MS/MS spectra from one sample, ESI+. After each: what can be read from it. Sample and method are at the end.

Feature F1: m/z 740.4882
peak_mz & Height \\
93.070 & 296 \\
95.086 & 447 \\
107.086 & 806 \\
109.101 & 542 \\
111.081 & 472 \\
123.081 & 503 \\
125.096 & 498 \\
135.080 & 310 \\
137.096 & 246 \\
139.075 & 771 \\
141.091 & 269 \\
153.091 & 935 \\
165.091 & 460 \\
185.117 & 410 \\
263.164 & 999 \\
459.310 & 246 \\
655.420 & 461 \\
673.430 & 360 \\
Low-mass fragments fit 141.091 C8H13O2+, 137.096 C9H13O+, 135.080 C9H11O+, 125.096 C8H13O+, 123.081 C8H11O+, 111.081 C7H11O+, 109.101 C8H13+, 107.086 C8H11+, 95.086 C7H11+, 93.070 C7H9+. Formula candidates: C47H66NO6+, score 0.50; C40H71NO9P+, score 0.08. Retention 894 s.

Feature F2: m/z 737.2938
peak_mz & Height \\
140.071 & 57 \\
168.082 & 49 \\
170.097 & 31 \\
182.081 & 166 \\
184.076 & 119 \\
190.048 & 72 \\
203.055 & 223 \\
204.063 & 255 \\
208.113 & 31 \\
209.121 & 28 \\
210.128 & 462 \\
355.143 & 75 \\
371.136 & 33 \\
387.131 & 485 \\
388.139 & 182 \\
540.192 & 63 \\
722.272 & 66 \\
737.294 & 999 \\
Low-mass fragments fit 170.097 C12H12N+, 140.071 C7H10NO2+. Retention 895 s.

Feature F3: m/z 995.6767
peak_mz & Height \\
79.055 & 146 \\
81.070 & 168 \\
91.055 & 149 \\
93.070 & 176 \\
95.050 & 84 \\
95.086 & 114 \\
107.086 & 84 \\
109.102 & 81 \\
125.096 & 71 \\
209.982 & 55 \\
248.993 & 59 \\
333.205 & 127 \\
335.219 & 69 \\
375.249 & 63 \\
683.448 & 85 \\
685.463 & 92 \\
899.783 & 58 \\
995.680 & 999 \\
Low-mass fragments fit 125.096 C8H13O+, 109.102 C8H13+, 107.086 C8H11+, 95.086 C7H11+, 95.050 C6H7O+, 93.070 C7H9+, 91.055 C7H7+, 81.070 C6H9+, 79.055 C6H7+. Often a marker: 91.055 (benzyl or tropylium); isomers are possible. Retention 896 s.

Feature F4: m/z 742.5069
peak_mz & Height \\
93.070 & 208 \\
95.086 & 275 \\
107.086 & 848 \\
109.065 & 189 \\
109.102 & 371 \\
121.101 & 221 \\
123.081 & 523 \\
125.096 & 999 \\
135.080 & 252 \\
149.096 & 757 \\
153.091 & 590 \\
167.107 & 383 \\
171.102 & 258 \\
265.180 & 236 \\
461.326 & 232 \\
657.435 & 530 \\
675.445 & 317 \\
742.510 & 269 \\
[M+NH4]+ of C40H68O11; best candidate, uncertain: Nigericin, COC1CC(CC2CCC(C)C(C(C)C(=O)O)O2)OC2(OC(C)(C3CCC(C)(C4OC(C5OC(O)(CO)C(C)CC5C)CC4C)O3)CC2C)C1C. Retention 907 s.
Ranked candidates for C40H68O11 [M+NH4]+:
Nigericin, COC1CC(CC2CCC(C)C(C(C)C(=O)O)O2)OC2(OC(C)(C3CCC(C)(C4OC(C5OC(O)(CO)C(C)CC5C)CC4C)O3)CC2C)C1C (0.53)
Abierixin, COC1CC(CC(O)CCC(C)C=C(C)C(=O)O)OC2(OC(C)(C3CCC(C)(C4OC(C5OC(O)(CO)C(C)CC5C)CC4C)O3)CC2C)C1C (0.12)
CC1CC(C)C(O)(CO)OC1C1CC(C)C(C2(C)CCC(C3(C)CC(C)C4(OC(CC5CCC(C)C(C(C)C(=O)O)O5)CC(CO)C4C)O3)O2)O1 (0.04)
not listed (0.31)
Annotated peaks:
93.070 C7H9+
95.086 C7H11+
107.086 C8H11+
109.065 C7H9O+
109.102 C8H13+
121.101 C9H13+
123.081 C8H11O+
125.096 C8H13O+
135.080 C9H11O+
149.096 C10H13O+
153.091 C9H13O2+
167.107 C10H15O2+
171.102 C9H15O3+
265.180 C16H25O3+
461.326 C28H45O5+
657.435 C39H61O8+ loss of CH11NO3
742.510 C40H72NO11+ (precursor)

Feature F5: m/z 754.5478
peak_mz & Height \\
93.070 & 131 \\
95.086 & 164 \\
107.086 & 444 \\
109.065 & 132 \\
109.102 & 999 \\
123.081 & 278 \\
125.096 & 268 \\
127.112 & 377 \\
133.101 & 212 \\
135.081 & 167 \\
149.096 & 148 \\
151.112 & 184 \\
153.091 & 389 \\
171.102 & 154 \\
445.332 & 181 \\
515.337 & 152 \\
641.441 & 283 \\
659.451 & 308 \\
Best ion formula, uncertain: C42H76NO10+. Retention 879 s.
Annotated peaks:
93.070 C7H9+
95.086 C7H11+
107.086 C8H11+
109.065 C7H9O+
109.102 C8H13+
123.081 C8H11O+
125.096 C8H13O+
127.112 C8H15O+
133.101 C10H13+
135.081 C9H11O+
149.096 C10H13O+
151.112 C10H15O+
153.091 C9H13O2+
171.102 C9H15O3+
445.332 C28H45O4+
641.441 C39H61O7+
659.451 C39H63O8+ loss of C3H13NO2

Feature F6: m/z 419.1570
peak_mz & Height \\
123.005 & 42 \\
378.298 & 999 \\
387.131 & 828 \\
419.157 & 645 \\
Best ion formula, uncertain: C22H24N2NaO5+. This ion alone may not settle the call. Retention 891 s.

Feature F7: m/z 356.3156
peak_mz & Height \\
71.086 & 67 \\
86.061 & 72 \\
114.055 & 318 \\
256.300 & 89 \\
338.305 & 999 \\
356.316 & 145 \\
Tentatively 4-[hexadecyl(methyl)amino]-4-oxobutanoic acid, CCCCCCCCCCCCCCCCN(C)C(=O)CCC(=O)O or a related isomer (C21H41NO3, [M+H]+). Class: Fatty Acyls. Retention 880 s.
Ranked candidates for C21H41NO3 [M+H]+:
4-[hexadecyl(methyl)amino]-4-oxobutanoic acid, CCCCCCCCCCCCCCCCN(C)C(=O)CCC(=O)O (0.68)
CCCCCCCCCCCCCCCCCNC(=O)CCC(=O)O (in silico) (0.03)
not listed (0.29)
Annotated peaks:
71.086 C5H11+
86.061 C4H8NO+
114.055 C5H8NO2+
256.300 C17H38N+
338.305 C21H40NO2+ loss of H2O
356.316 C21H42NO3+ (precursor)

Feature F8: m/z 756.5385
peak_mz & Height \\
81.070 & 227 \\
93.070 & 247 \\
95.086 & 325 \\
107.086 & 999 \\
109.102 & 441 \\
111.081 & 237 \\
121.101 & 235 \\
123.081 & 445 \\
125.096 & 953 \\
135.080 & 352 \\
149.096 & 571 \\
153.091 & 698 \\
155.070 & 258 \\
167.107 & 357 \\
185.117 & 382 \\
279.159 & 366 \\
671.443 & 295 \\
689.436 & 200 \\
Low-mass fragments fit 155.070 C8H11O3+, 149.096 C10H13O+, 135.080 C9H11O+, 125.096 C8H13O+, 123.081 C8H11O+, 121.101 C9H13+, 111.081 C7H11O+, 109.102 C8H13+, 107.086 C8H11+, 95.086 C7H11+, 93.070 C7H9+, 81.070 C6H9+. Formula candidates: C38H79NO11P+, score 0.31. Retention 876 s.

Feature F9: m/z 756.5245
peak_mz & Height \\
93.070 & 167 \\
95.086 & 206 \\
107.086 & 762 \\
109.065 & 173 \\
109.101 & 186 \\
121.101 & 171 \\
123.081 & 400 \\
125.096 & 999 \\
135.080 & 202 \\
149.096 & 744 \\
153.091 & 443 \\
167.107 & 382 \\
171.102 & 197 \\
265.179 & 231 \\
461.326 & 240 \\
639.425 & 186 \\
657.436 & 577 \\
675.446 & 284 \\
Tentatively COCC1(O)OC(C2CC(C)C(C3(C)CCC(C4(C)CC(C)C5(OC(CC6CCC(C)C(C(C)C(=O)O)O6)CC(OC)C5C)O4)O3)O2)C(C)CC1C or a related isomer (C41H70O11, [M+NH4]+). Retention 908 s.
Annotated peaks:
93.070 C7H9+
95.086 C7H11+
107.086 C8H11+
109.065 C7H9O+
109.101 C8H13+
121.101 C9H13+
123.081 C8H11O+
125.096 C8H13O+
135.080 C9H11O+
149.096 C10H13O+
153.091 C9H13O2+
167.107 C10H15O2+
171.102 C9H15O3+
265.179 C16H25O3+
461.326 C28H45O5+
639.425 C39H59O7+
657.436 C39H61O8+ loss of C2H13NO3
675.446 C39H63O9+ loss of C2H11NO2

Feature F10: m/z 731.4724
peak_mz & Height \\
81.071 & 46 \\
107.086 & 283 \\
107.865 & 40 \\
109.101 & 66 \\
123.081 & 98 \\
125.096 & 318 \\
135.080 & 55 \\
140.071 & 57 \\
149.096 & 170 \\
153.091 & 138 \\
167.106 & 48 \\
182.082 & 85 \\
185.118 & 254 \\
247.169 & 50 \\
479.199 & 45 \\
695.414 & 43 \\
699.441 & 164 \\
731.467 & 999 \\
Low-mass fragments fit 149.096 C10H13O+, 140.071 C7H10NO2+, 135.080 C9H11O+, 125.096 C8H13O+, 123.081 C8H11O+, 109.101 C8H13+, 107.086 C8H11+. Retention 910 s.

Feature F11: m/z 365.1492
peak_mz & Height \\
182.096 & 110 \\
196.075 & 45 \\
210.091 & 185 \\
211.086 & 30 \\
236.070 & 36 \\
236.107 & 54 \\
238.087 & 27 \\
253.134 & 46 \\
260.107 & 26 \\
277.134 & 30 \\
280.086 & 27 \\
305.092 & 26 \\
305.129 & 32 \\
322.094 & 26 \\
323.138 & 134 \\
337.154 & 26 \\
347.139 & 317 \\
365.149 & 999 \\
C21H21N2O4+; most likely C21H20N2O4 as [M+H]+. No structure assigned. Retention 897 s.
Annotated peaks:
182.096 C13H12N+
196.075 C13H10NO+
210.091 C14H12NO+
236.107 C16H14NO+
238.087 C15H12NO2+
253.134 C16H17N2O+
260.107 C18H14NO+
277.134 C18H17N2O+ loss of C3H4O3
305.092 C18H13N2O3+ loss of C3H8O
305.129 C19H17N2O2+ loss of C2H4O2
347.139 C21H19N2O3+ loss of H2O
365.149 C21H21N2O4+ (precursor)

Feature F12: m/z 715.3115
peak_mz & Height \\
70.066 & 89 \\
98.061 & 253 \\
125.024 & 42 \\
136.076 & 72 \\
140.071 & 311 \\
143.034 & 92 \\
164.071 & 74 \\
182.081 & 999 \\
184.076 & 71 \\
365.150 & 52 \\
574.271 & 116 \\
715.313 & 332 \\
Low-mass fragments fit 143.034 C6H7O4+, 140.071 C7H10NO2+, 136.076 C8H10NO+, 98.061 C5H8NO+. Formula candidates: C29H51N2O18+, score 0.14. Retention 902 s.

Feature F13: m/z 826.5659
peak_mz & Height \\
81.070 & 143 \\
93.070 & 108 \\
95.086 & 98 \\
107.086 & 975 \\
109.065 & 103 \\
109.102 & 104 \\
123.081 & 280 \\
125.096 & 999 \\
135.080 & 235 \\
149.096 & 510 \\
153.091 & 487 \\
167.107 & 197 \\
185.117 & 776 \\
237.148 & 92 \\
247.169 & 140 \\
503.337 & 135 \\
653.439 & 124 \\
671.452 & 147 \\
Tentatively COC1CC(CC2CCC(C)C(C(C)C(=O)O)O2)OC2(OC(C)(C3CCC(C)(C4OC(C5OC(COC(=O)C(C)C)(OC)C(C)CC5C)CC4C)O3)CC2C)C1C or a related isomer (C45H76O12, [M+NH4]+). Retention 906 s.
Ranked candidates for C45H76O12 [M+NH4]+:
COC1CC(CC2CCC(C)C(C(C)C(=O)O)O2)OC2(OC(C)(C3CCC(C)(C4OC(C5OC(COC(=O)C(C)C)(OC)C(C)CC5C)CC4C)O3)CC2C)C1C (0.18)
COC(=O)C(C)C1OC(CC2CC(OC)C(C)C3(O2)OC(C)(C2CCC(C)(C4OC(C5OC(O)(COC(=O)C(C)C)C(C)CC5C)CC4C)O2)CC3C)CCC1C (in silico) (0.03)
not listed (0.79)
Annotated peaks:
81.070 C6H9+
93.070 C7H9+
95.086 C7H11+
107.086 C8H11+
109.065 C7H9O+
109.102 C8H13+
123.081 C8H11O+
125.096 C8H13O+
135.080 C9H11O+
149.096 C10H13O+
153.091 C9H13O2+
167.107 C10H15O2+
185.117 C10H17O3+
247.169 C16H23O2+
503.337 C30H47O6+

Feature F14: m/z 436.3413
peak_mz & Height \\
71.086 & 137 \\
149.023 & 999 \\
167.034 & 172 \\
C26H46NO4+; most likely C26H42O4 as [M+NH4]+. No structure assigned. Class: Benzene and substituted derivatives. Retention 887 s.
Ranked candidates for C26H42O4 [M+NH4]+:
Dinonyl phthalate, CCCCCCCCCOC(=O)c1ccccc1C(=O)OCCCCCCCCC (0.11)
Octyl decyl phthalate, CCCCCCCCCCOC(=O)c1ccccc1C(=O)OCCCCCCCC (0.05)
1-O-heptyl 2-O-undecyl benzene-1,2-dicarboxylate, CCCCCCCCCCCOC(=O)c1ccccc1C(=O)OCCCCCCC (0.04)
bis(2-ethylheptyl) benzene-1,2-dicarboxylate, CCCCCC(CC)COC(=O)c1ccccc1C(=O)OCC(CC)CCCCC (0.03)
not listed (0.77)
Annotated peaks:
71.086 C5H11+
149.023 C8H5O3+
167.034 C8H7O4+

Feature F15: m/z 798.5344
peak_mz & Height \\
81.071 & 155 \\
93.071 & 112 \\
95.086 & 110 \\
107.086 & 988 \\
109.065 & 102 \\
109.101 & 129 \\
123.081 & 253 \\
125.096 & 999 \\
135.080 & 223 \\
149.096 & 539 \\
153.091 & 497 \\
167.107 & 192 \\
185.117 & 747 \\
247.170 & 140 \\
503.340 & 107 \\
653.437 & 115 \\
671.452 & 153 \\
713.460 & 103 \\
Tentatively COC(=O)C(C)C1OC(CC2CC(OC)C(C)C3(O2)OC(C)(C2CCC(C)(C4OC(C5OC(O)(COC(C)=O)C(C)CC5C)CC4C)O2)CC3C)CCC1C or a related isomer (C43H72O12, [M+NH4]+). Retention 901 s.
Ranked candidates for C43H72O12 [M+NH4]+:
COC(=O)C(C)C1OC(CC2CC(OC)C(C)C3(O2)OC(C)(C2CCC(C)(C4OC(C5OC(O)(COC(C)=O)C(C)CC5C)CC4C)O2)CC3C)CCC1C (0.27)
COC1CC(CC2CCC(C)C(C(C)C(=O)O)O2)OC2(OC(C)(C3CCC(C)(C4OC(C5OC(COC(C)=O)(OC)C(C)CC5C)CC4C)O3)CC2C)C1C (in silico) (0.03)
not listed (0.70)
Annotated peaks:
81.071 C6H9+
93.071 C7H9+
95.086 C7H11+
107.086 C8H11+
109.065 C7H9O+
109.101 C8H13+
123.081 C8H11O+
125.096 C8H13O+
135.080 C9H11O+
149.096 C10H13O+
153.091 C9H13O2+
167.107 C10H15O2+
185.117 C10H17O3+
247.170 C16H23O2+
671.452 C40H63O8+

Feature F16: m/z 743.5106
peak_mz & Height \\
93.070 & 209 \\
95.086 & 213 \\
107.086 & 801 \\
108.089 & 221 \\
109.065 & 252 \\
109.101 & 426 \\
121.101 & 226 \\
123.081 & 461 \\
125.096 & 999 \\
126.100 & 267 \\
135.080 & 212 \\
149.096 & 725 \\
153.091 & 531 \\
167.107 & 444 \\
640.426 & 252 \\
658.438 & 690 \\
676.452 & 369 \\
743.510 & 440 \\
Tentatively Nigericin, COC1CC(CC2CCC(C)C(C(C)C(=O)O)O2)OC2(OC(C)(C3CCC(C)(C4OC(C5OC(O)(CO)C(C)CC5C)CC4C)O3)CC2C)C1C or a related isomer (C40H68O11, [M+NH4]+). The selected precursor is its M+1 isotope peak. Retention 909 s.

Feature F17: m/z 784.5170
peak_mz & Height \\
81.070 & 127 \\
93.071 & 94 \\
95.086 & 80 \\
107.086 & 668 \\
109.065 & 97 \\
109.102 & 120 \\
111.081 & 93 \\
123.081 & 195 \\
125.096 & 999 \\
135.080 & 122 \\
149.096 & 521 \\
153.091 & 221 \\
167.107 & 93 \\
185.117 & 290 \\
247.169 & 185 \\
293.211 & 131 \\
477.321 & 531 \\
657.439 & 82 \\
Tentatively COC1CC(CC2CCC(C)C(C(C)C(=O)O)O2)OC2(OC(C)(C3CCC(C)(C4OC(C5OC(O)(COC(C)=O)C(C)CC5C)CC4C)O3)CC2C)C1C or a related isomer (C42H70O12, [M+NH4]+). Retention 904 s.
Ranked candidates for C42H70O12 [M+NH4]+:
COC1CC(CC2CCC(C)C(C(C)C(=O)O)O2)OC2(OC(C)(C3CCC(C)(C4OC(C5OC(O)(COC(C)=O)C(C)CC5C)CC4C)O3)CC2C)C1C (0.39)
not listed (0.61)
Annotated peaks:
81.070 C6H9+
93.071 C7H9+
95.086 C7H11+
107.086 C8H11+
109.065 C7H9O+
109.102 C8H13+
111.081 C7H11O+
123.081 C8H11O+
125.096 C8H13O+
135.080 C9H11O+
149.096 C10H13O+
153.091 C9H13O2+
167.107 C10H15O2+
185.117 C10H17O3+
247.169 C16H23O2+
293.211 C18H29O3+
477.321 C28H45O6+

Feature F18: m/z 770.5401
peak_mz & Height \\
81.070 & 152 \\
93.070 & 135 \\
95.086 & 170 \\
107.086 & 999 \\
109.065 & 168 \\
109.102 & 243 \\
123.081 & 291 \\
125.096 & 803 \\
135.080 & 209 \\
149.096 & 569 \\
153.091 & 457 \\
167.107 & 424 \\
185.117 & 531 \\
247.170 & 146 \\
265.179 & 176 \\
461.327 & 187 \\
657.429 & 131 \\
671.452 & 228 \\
C42H76NO11+; most likely C42H72O11 as [M+NH4]+. No structure assigned. Retention 909 s.
Annotated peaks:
81.070 C6H9+
93.070 C7H9+
95.086 C7H11+
107.086 C8H11+
109.065 C7H9O+
109.102 C8H13+
123.081 C8H11O+
125.096 C8H13O+
135.080 C9H11O+
149.096 C10H13O+
153.091 C9H13O2+
167.107 C10H15O2+
185.117 C10H17O3+
247.170 C16H23O2+
461.327 C28H45O5+
671.452 C40H63O8+ loss of C2H13NO3

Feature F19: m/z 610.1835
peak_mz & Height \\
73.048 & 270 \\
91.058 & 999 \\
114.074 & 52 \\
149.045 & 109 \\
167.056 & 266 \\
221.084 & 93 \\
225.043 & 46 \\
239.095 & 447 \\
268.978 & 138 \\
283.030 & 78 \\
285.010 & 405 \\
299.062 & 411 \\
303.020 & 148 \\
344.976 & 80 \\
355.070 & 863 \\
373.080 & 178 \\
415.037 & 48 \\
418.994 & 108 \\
Likely siloxane background ion. Retention 901 s.

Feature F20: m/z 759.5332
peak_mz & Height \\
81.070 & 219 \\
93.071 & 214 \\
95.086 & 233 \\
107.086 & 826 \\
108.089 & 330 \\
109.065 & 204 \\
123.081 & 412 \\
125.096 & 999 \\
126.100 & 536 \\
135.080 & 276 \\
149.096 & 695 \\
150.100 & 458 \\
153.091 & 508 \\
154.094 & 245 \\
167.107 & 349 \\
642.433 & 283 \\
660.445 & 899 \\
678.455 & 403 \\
Low-mass fragments fit 167.107 C10H15O2+, 149.096 C10H13O+, 135.080 C9H11O+, 125.096 C8H13O+, 123.081 C8H11O+, 109.065 C7H9O+, 107.086 C8H11+, 95.086 C7H11+, 81.070 C6H9+. Retention 912 s.

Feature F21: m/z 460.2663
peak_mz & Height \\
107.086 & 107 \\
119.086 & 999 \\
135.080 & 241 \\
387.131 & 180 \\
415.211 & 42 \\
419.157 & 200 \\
Low-mass fragments fit 135.080 C9H11O+, 119.086 C9H11+, 107.086 C8H11+. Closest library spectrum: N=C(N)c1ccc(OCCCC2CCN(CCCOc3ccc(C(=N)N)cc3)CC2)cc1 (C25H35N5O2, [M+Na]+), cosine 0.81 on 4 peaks; too weak to name it. Retention 879 s.

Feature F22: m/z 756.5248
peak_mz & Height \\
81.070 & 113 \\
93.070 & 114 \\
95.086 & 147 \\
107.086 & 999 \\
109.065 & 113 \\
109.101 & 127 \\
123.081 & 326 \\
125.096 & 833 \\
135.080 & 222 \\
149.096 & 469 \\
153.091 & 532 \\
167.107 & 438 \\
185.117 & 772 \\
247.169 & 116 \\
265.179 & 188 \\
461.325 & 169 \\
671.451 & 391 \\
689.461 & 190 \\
C41H74NO11+; most likely C41H70O11 as [M+NH4]+. No structure assigned. Retention 884 s.
Ranked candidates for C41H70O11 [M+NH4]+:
COC1CC(CC2CCC(C)C(C(C)C(=O)O)O2)OC2(OC(C)(C3CCC(C)(C4OC(C5OC(CO)(OC)C(C)CC5C)CC4C)O3)CC2C)C1C (0.08)
COCC1(O)OC(C2CC(C)C(C3(C)CCC(C4(C)CC(C)C5(OC(CC6CCC(C)C(C(C)C(=O)O)O6)CC(OC)C5C)O4)O3)O2)C(C)CC1C (0.04)
COC(=O)C(C)C1OC(CC2CC(OC)C(C)C3(O2)OC(C)(C2CCC(C)(C4OC(C5OC(O)(CO)C(C)CC5C)CC4C)O2)CC3C)CCC1C (in silico) (0.04)
COC1CC(CC(O)CCC(C)C=C(C)C(=O)O)OC2(OC(C)(C3CCC(C)(C4OC(C5OC(OC)(OC)C(C)CC5C)CC4C)O3)CC2C)C1C (0.04)
not listed (0.80)
Annotated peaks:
81.070 C6H9+
93.070 C7H9+
95.086 C7H11+
107.086 C8H11+
109.065 C7H9O+
109.101 C8H13+
123.081 C8H11O+
125.096 C8H13O+
135.080 C9H11O+
149.096 C10H13O+
153.091 C9H13O2+
167.107 C10H15O2+
185.117 C10H17O3+
247.169 C16H23O2+
265.179 C16H25O3+
461.325 C28H45O5+
671.451 C40H63O8+ loss of CH11NO3
689.461 C40H65O9+ loss of CH9NO2

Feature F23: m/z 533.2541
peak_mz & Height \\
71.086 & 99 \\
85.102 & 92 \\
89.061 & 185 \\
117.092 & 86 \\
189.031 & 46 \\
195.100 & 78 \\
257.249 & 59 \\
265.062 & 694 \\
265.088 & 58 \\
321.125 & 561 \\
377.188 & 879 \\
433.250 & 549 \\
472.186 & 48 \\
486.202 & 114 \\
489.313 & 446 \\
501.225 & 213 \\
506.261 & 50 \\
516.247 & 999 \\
Best ion formula, uncertain: C33H33N4O3+. This scan alone may not settle the call. Retention 887 s.

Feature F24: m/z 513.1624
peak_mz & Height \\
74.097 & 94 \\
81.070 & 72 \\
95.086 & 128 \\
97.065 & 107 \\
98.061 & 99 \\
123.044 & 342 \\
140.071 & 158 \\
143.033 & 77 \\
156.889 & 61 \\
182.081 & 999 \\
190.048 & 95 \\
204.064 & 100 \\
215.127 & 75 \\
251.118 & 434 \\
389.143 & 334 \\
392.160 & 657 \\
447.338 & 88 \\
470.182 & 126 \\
C27H26N2NaO7+; most likely C27H26N2O7 as [M+Na]+. No structure assigned. This ion alone may not settle the call. Retention 881 s.
Annotated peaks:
74.097 C4H12N+
81.070 C6H9+
95.086 C7H11+
97.065 C6H9O+
98.061 C5H8NO+
123.044 C7H7O2+
140.071 C7H10NO2+
182.081 C9H12NO3+
190.048 C8H9NNaO3+
204.064 C9H11NNaO3+
251.118 C16H15N2O+

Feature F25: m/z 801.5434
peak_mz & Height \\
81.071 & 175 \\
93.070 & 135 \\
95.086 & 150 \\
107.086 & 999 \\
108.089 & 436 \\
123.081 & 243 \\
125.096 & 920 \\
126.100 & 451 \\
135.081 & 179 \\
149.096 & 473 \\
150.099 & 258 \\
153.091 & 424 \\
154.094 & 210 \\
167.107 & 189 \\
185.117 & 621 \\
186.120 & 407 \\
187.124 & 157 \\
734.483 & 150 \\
Low-mass fragments fit 167.107 C10H15O2+, 149.096 C10H13O+, 135.081 C9H11O+, 125.096 C8H13O+, 123.081 C8H11O+, 107.086 C8H11+, 95.086 C7H11+, 93.070 C7H9+. Retention 909 s.

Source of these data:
Mass spectrometer: Q Exactive
This injection: run type: medium control; medium: YMS; extract: methanol
Data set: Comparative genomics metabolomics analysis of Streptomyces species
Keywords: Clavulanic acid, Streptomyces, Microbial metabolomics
